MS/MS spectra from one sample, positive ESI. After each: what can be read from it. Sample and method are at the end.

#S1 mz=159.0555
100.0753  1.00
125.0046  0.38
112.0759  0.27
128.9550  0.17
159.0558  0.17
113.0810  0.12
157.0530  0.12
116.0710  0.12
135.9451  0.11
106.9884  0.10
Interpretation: No confident match or formula. Retention 36 s.

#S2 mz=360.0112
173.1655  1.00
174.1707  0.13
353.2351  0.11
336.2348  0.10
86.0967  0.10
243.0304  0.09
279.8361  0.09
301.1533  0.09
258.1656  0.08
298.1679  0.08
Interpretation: Small ions: 86.0967 C5H12N+. Retention 43 s.

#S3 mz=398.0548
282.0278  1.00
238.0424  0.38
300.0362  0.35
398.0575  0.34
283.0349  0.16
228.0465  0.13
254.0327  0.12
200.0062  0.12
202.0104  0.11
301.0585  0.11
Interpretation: Formula candidates: C15H16F3KN3O2S+, score 0.51. Top candidate: [M+K]+ of C15H16F3N3O2S. Retention 91 s.

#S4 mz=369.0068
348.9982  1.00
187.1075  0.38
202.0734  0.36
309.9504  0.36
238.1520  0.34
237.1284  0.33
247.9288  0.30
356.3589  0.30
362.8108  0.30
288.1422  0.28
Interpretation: Losses from the precursor: HF to 348.9982. Retention 119 s.

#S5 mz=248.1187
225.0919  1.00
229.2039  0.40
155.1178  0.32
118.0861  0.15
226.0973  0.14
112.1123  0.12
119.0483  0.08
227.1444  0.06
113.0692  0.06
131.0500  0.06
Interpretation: No annotation. Retention 143 s.

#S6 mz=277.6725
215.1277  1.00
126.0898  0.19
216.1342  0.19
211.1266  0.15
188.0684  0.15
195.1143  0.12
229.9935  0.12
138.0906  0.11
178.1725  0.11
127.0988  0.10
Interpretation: Unassigned. Retention 177 s.

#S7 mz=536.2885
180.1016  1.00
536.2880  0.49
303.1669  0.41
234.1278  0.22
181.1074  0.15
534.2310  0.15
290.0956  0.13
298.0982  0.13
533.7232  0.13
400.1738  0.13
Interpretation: Unknown. Retention 181 s.

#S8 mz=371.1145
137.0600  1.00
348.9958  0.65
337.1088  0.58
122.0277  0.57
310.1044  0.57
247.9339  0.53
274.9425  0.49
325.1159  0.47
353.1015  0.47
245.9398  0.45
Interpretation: Ion formula probably C20H19O7+. Much of the strong signal is not assigned to this ion. Retention 193 s.

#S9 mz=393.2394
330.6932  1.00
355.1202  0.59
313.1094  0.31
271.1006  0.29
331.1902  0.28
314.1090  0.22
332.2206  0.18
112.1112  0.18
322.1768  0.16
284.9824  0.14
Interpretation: Small ions: 112.1112 C7H14N+. Retention 195 s.

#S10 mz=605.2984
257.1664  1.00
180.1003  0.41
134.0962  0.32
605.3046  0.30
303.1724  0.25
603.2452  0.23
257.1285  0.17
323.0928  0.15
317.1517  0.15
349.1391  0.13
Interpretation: Ion formula probably C33H41N4O7+. This spectrum alone may not be enough to confirm it. Estimated probability 0.66. Retention 224 s.
Annotated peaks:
  134.0962 C9H12N+
  257.1285 C15H17N2O2+
  257.1664 C16H21N2O+
  349.1391 C17H21N2O6+

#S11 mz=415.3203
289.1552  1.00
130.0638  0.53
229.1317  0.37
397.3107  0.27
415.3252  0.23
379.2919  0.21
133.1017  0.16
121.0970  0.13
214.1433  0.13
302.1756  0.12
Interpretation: Small ions: 133.1017 C10H13+, 121.0970 C4H13N2O2+. Retention 286 s.

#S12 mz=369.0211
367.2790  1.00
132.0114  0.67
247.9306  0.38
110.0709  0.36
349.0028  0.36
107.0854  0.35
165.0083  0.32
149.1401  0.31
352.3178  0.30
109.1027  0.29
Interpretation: Small ions: 149.1401 C5H17N4O+, 110.0709 C5H8N3+, 107.0854 C8H11+. Possible markers: 110.0709 (histidine immonium). Retention 310 s.

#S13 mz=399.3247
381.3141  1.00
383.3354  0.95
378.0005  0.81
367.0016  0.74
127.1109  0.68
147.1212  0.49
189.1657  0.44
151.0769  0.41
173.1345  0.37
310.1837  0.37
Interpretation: Losses from the precursor: H2O to 381.3141. Retention 324 s.

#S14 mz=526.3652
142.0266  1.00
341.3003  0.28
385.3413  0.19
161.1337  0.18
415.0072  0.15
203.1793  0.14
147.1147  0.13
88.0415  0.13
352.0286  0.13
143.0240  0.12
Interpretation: No annotation. Retention 330 s.

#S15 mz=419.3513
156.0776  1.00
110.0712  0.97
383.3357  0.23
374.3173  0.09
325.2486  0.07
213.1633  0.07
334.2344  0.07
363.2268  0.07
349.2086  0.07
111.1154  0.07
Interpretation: Composition C27H47O3+; not identified further. This scan alone may not settle the call. Retention 363 s.

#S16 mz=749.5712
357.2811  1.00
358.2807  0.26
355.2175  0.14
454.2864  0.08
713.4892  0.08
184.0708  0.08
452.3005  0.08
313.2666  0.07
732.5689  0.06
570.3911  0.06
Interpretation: Ion formula probably C48H77O6+. Estimated probability 0.56. Retention 388 s.
Annotated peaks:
  357.2811 C24H37O2+

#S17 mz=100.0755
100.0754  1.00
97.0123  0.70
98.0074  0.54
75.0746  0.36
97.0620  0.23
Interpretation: Ion formula probably C5H10NO+. Much of the strong signal is not assigned to this ion. Retention 532 s.

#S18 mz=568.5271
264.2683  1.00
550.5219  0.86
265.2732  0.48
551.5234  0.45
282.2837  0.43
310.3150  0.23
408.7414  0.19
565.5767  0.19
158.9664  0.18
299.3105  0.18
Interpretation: Composition C35H70NO4+; not identified further. This scan alone may not settle the call. Retention 559 s.

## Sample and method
Organism or sample type: Homo sapiens
MS platform: impact
This injection: clinical group: healthy; method: C18 reverse phase, ESI positive, Maxis Impact HD; material: feces; extract: ethanol-water (9:1); time: day 6
Title: Malawi Legume Study
Tags: Stool, metabolomics
MassIVE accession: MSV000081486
